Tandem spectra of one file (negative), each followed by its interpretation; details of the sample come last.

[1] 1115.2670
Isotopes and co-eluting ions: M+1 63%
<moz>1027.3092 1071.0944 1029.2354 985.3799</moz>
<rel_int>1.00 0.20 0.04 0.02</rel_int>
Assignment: Tentative composition C54H51O26-. This ion alone may not settle the call. Some main peaks are unassigned, so the spectrum may be mixed. Retention 59.4 min. CE 35.

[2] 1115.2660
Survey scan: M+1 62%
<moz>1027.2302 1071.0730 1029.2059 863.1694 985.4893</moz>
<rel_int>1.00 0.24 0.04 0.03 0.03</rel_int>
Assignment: Tentative composition C54H51O26-. This ion alone may not settle the call. Retention 59.5 min. CE 35.

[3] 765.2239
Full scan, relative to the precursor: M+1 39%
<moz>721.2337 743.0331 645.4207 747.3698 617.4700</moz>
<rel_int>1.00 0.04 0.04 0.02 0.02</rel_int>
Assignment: Tentative composition C35H41O19-. (p = 0.68). Retention 59.5 min. CE 35.
Annotated peaks: 721.2337: C34H41O17-

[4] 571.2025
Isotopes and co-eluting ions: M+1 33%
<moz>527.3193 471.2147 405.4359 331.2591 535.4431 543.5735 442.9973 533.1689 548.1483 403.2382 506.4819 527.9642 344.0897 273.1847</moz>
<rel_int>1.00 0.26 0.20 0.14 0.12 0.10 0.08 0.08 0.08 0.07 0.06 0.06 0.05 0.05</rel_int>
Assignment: Tentative composition C26H35O14-. This scan alone may not settle the call. Some main peaks are unassigned, so the spectrum may be mixed. Retention 59.8 min. CE 35.

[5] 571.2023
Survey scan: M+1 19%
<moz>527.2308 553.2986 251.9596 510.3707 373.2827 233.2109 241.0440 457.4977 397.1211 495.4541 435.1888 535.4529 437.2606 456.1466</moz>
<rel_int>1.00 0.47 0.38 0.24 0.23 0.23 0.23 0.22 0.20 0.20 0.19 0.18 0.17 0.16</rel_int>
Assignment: Tentative composition C26H35O14-. This scan alone may not settle the call. Some main peaks are unassigned, so the spectrum may be mixed. Retention 59.8 min. CE 35.

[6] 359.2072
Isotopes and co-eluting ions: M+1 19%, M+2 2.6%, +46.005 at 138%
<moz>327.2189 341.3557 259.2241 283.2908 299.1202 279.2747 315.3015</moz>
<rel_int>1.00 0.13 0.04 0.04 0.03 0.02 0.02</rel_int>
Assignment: Tentative composition C18H31O7-. Retention 60.5 min. CE 35.

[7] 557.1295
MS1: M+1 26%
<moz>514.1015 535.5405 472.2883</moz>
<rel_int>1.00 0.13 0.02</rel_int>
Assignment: Tentative composition C27H25O13-. This scan alone may not settle the call. Some main peaks are unassigned, so the spectrum may be mixed. Retention 60.7 min. CE 35.

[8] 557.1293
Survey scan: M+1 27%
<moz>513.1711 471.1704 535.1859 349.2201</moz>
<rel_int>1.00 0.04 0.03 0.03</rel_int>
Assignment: Tentative composition C27H25O13-. This scan alone may not settle the call. Some main peaks are unassigned, so the spectrum may be mixed. Retention 60.8 min. CE 35.

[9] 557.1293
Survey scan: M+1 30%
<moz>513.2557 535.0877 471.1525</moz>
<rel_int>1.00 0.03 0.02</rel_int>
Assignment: Tentative composition C27H25O13-. This scan alone may not settle the call. Some main peaks are unassigned, so the spectrum may be mixed. Retention 60.9 min. CE 35.

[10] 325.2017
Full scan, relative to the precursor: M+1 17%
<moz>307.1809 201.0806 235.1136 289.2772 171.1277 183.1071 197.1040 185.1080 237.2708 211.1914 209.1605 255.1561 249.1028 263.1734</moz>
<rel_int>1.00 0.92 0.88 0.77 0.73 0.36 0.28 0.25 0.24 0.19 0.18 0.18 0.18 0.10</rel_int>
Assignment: Tentative composition C18H29O5-. Some main peaks are unassigned, so the spectrum may be mixed. Retention 61.1 min. CE 35.

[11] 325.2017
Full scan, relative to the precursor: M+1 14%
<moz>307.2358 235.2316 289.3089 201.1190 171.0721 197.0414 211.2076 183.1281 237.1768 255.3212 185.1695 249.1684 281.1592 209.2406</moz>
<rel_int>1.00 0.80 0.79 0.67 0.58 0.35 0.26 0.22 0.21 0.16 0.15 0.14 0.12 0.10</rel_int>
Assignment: Tentative composition C18H29O5-. Some main peaks are unassigned, so the spectrum may be mixed. Retention 61.2 min. CE 35.

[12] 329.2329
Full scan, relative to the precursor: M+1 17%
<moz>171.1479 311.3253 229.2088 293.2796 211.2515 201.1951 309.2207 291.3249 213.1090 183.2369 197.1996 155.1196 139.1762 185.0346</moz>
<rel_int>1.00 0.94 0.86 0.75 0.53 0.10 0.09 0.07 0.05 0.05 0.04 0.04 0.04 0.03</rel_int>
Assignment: Tentative composition C18H33O5-. Some main peaks are unassigned, so the spectrum may be mixed. Retention 61.3 min. CE 35.

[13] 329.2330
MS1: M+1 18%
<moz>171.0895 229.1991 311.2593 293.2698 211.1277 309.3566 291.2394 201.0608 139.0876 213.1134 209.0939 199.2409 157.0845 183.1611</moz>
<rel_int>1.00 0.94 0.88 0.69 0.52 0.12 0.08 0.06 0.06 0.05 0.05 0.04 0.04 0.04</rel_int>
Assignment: Tentative composition C18H33O5-. Some main peaks are unassigned, so the spectrum may be mixed. Retention 61.3 min. CE 35.

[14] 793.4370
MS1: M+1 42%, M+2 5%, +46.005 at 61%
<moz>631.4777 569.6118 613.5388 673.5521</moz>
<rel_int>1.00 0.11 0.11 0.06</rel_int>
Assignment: Tentative composition C42H65O14-. This ion alone may not settle the call. Some main peaks are unassigned, so the spectrum may be mixed. Retention 61.4 min. CE 35.

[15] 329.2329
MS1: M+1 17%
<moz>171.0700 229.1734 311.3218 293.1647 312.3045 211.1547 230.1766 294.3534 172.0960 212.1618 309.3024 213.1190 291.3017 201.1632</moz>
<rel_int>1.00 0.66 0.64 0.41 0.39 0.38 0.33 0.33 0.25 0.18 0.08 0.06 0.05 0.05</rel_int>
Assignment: Tentative composition C18H33O5-. Some main peaks are unassigned, so the spectrum may be mixed. Retention 61.4 min. CE 35.

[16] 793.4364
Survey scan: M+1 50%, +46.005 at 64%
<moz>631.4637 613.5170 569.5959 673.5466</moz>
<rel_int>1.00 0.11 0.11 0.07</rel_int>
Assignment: Tentative composition C42H65O14-. This ion alone may not settle the call. Retention 61.4 min. CE 35.

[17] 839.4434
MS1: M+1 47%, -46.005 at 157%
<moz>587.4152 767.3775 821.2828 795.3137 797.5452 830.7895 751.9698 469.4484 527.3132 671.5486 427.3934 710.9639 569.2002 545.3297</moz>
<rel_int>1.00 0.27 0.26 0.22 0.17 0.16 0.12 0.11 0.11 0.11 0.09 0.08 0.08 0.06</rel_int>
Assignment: Tentative composition C43H67O16-. This scan alone may not settle the call. Some main peaks are unassigned, so the spectrum may be mixed. Retention 61.4 min. CE 35.

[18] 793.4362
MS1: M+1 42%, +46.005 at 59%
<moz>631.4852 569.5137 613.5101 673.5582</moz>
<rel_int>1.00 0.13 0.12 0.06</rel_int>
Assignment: Tentative composition C42H65O14-. This ion alone may not settle the call. Some main peaks are unassigned, so the spectrum may be mixed. Retention 61.5 min. CE 35.

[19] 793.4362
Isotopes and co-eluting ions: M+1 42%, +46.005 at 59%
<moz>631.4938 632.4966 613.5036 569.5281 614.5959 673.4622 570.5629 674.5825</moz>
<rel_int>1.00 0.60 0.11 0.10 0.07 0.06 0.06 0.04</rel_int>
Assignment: Tentative composition C42H65O14-. This ion alone may not settle the call. Some main peaks are unassigned, so the spectrum may be mixed. Retention 61.5 min. CE 35.

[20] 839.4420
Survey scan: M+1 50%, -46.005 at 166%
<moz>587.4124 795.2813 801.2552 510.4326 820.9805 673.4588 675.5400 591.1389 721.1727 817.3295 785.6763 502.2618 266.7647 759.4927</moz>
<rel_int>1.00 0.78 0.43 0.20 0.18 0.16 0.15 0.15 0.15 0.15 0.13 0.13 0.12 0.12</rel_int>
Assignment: Tentative composition C43H67O16-. This scan alone may not settle the call. Some main peaks are unassigned, so the spectrum may be mixed. Retention 61.5 min. CE 35.

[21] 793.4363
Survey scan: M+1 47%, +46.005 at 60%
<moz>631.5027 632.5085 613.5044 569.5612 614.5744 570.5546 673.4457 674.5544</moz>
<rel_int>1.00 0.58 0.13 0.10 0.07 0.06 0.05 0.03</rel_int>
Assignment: Tentative composition C42H65O14-. This ion alone may not settle the call. Some main peaks are unassigned, so the spectrum may be mixed. Retention 61.5 min. CE 35.

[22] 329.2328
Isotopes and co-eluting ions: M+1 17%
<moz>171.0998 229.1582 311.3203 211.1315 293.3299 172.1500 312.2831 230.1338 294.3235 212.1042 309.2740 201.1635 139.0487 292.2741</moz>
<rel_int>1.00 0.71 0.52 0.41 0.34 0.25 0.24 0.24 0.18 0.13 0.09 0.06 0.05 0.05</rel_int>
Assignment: Tentative composition C18H33O5-. Some main peaks are unassigned, so the spectrum may be mixed. Retention 61.6 min. CE 35.

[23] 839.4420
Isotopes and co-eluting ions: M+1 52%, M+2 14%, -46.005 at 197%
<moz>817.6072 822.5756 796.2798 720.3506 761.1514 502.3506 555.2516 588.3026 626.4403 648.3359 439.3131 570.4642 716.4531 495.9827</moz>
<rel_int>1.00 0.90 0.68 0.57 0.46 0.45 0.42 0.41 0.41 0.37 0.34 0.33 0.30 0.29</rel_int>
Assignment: Tentative composition C43H67O16-. This scan alone may not settle the call. Some main peaks are unassigned, so the spectrum may be mixed. Retention 61.6 min. CE 35.

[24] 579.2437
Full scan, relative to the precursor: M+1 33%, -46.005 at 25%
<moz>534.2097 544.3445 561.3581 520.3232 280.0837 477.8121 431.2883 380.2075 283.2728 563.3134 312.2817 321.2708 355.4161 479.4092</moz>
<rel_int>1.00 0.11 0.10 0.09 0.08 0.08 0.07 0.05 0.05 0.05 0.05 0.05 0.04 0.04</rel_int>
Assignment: Tentative composition C29H39O12-. (p = 0.54). Retention 61.9 min. CE 35.
Annotated peaks: 534.2097: C27H34O11-•

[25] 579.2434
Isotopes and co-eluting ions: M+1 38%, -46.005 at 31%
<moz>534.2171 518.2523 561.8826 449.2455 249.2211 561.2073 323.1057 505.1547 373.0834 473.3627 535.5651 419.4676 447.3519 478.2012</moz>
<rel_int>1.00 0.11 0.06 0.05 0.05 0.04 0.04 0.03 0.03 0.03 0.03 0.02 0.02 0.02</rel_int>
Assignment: Tentative composition C29H39O12-. This scan alone may not settle the call. Some main peaks are unassigned, so the spectrum may be mixed. Retention 61.9 min. CE 35.

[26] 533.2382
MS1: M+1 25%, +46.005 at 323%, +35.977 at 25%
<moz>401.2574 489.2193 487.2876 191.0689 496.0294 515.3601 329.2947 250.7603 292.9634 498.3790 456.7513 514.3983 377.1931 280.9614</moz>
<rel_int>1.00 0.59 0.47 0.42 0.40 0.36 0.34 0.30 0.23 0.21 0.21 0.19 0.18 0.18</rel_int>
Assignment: Tentative composition C28H37O10-. This ion alone may not settle the call. Some main peaks are unassigned, so the spectrum may be mixed. Retention 61.9 min. CE 35.

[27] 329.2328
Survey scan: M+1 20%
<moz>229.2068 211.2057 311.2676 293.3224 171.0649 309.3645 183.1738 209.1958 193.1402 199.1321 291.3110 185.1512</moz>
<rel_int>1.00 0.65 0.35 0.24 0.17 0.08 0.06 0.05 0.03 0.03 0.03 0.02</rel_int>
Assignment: Tentative composition C18H33O5-. Some main peaks are unassigned, so the spectrum may be mixed. Retention 62.0 min. CE 35.

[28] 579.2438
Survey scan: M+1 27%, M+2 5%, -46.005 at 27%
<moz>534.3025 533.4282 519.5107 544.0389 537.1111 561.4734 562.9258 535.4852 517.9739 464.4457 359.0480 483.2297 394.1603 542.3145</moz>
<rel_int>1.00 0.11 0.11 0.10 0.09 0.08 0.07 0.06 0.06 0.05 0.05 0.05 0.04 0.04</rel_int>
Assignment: Tentative composition C29H39O12-. This scan alone may not settle the call. Some main peaks are unassigned, so the spectrum may be mixed. Retention 62.0 min. CE 35.

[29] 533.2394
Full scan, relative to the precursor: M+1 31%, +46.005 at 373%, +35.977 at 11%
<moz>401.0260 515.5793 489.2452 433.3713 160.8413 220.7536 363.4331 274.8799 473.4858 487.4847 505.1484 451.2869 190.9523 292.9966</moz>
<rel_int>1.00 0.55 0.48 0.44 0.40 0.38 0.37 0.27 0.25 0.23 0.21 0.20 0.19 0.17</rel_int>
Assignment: Tentative composition C28H37O10-. This ion alone may not settle the call. Some main peaks are unassigned, so the spectrum may be mixed. Retention 62.0 min. CE 35.

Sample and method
Listed for the study as a whole: Petroselinum crispum, blank sample
Instrument: LTQ-FT (Thermo Fisher Scientific)
This injection: tissue: shoot; organism: Petroselinum crispum; treatment: cultivation shelf grown, 15N labeled; cultivar: Paramount
Project: LC-MS analysis of parsley
